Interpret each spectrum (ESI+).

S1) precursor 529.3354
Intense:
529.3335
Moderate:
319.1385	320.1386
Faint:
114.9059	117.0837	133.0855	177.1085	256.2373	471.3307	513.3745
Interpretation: Tentative composition C26H50NaO9+. This scan alone may not settle the call. Observed at 413 s.

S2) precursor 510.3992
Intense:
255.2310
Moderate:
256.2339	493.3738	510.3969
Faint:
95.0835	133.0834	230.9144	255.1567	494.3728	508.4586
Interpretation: Tentative composition C26H56NO8+. The call may need more than this one scan. Estimated probability 0.64. Observed at 414 s.
Fragment ions: 510.3969: C26H56NO8+ (precursor) | 493.3738: C26H53O8+ | 255.2310: C16H31O2+

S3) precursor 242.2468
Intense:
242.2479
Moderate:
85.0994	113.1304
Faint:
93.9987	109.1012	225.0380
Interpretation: The ion is C15H32NO+. This scan alone may not settle the call. Observed at 414 s.

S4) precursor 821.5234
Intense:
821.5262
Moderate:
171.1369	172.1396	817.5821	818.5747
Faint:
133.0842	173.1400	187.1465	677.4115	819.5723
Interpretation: Likely formula C40H78O15 ([M+Na]+, ion C40H78NaO15+). Observed at 416 s.

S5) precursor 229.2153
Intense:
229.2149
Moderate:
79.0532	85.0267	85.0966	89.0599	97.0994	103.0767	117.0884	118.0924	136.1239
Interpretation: Tentative composition C14H29O2+. Observed at 417 s.

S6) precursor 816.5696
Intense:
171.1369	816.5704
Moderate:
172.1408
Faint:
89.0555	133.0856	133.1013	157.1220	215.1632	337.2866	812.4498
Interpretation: Tentatively CCCCCCCC(=O)OCCOCCOCCOCCOCCOCCOCCOCCOCCOCCOCCOCCOC(=O)CCCCCCC or a related isomer (C40H78O15, [M+NH4]+). This scan alone may not settle the call. Estimated probability 0.51. Observed at 417 s.
Possible structures for C40H78O15 [M+NH4]+ (probability): CCCCCCCC(=O)OCCOCCOCCOCCOCCOCCOCCOCCOCCOCCOCCOCCOC(=O)CCCCCCC 0.35 | CCCCCCCCCC(=O)OCCOCCOCCOCCOCCOCCOCCOCCOCCOCCOCCOCCOC(=O)CCCCC 0.09 | CCCCC(CC)C(=O)OCCOCCOCCOCCOCCOCCOCCOCCOCCOCCOCCOCCOC(=O)C(CC)CCCC 0.09 | CCCCCCCC(=O)OCCOCCOCCOCCOCCOCCOCCOCCOCCOCCOCCOCCOC(=O)C(CC)CCCC 0.07 | something else 0.40
Fragment ions: 816.5704: C40H82NO15+ (precursor) | 171.1369: C10H19O2+

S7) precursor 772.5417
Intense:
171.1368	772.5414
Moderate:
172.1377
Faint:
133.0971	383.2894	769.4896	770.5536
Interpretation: Tentatively CCCCCCCC(=O)OCCOCCOCCOCCOCCOCCOCCOCCOCCOCCOCCOC(=O)CCCCCCC or a related isomer (C38H74O14, [M+NH4]+). This scan alone may not settle the call. Estimated probability 0.51. Observed at 418 s.
Possible structures for C38H74O14 [M+NH4]+ (probability): CCCCCCCC(=O)OCCOCCOCCOCCOCCOCCOCCOCCOCCOCCOCCOC(=O)CCCCCCC 0.23 | CCCCCCCCCC(=O)OCCOCCOCCOCCOCCOCCOCCOCCOCCOCCOCCOC(=O)CCCCC 0.19 | CCCCCCCC(=O)OCCOCCOCCOCCOCCOCCOCCOCCOCCOCCOCCOC(=O)C(CC)CCCC 0.11 | CCCCC(CC)C(=O)OCCOCCOCCOCCOCCOCCOCCOCCOCCOCCOCCOC(=O)C(CC)CCCC 0.04 | something else 0.43
Fragment ions: 772.5414: C38H78NO14+ (precursor) | 171.1368: C10H19O2+

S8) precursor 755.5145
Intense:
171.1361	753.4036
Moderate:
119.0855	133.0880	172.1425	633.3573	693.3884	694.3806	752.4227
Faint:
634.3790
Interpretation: Tentative composition C38H75O14+. Another ion of the same compound would help confirm this. Much of the strong signal is not assigned to this ion. Observed at 418 s.

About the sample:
Organism or sample type: Homo sapiens
Acquired on: maXis impact HD
Extract: 90% ethanol-water
Method: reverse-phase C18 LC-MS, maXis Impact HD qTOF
Material: stool (fecal swab)
Dataset: American Gut Phase 1 - Metabolomics
